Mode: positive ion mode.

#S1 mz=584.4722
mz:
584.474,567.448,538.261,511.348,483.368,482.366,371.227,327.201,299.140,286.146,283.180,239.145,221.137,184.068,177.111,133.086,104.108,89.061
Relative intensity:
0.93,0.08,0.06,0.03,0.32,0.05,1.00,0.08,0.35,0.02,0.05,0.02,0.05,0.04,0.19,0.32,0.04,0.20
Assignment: Likely formula C30H62O9 ([M+NH4]+, ion C30H66NO9+). Confidence 0.77. Elutes at 511 s.
Ranked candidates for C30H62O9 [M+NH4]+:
CCCCCCCCCCCCCCOCCOCCOCCOCCOCCOCCOCCOCCO, p=0.43
CCCCCCCCCCCCC(C)OCCOCCOCCOCCOCCOCCOCCOCCO (in silico), p=0.05
other, p=0.52
Assigned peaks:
m/z 584.474 C30H66NO9+ precursor
m/z 567.448 C30H63O9+ (loss of NH3)
m/z 371.227 C16H35O9+
m/z 327.201 C14H31O8+
m/z 221.137 C10H21O5+
m/z 133.086 C6H13O3+
m/z 89.061 C4H9O2+

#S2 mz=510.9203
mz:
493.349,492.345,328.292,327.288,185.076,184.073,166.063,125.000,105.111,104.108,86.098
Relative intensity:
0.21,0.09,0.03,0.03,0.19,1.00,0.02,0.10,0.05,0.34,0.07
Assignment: By mass alone: 104.108 C5H14NO+, 86.098 C5H12N+. Elutes at 514 s.

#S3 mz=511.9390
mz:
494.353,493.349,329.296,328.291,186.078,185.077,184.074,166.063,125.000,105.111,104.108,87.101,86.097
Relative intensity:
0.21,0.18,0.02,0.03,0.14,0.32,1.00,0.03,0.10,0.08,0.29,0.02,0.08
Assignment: By mass alone: 104.108 C5H14NO+, 86.097 C5H12N+. Elutes at 514 s.

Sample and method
Organism: Homo sapiens
Acquired on: Q-Tof Premier
Study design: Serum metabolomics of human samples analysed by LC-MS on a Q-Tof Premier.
Sample: material: serum; method: Q-Tof Premier
Data set: serum metabolomics
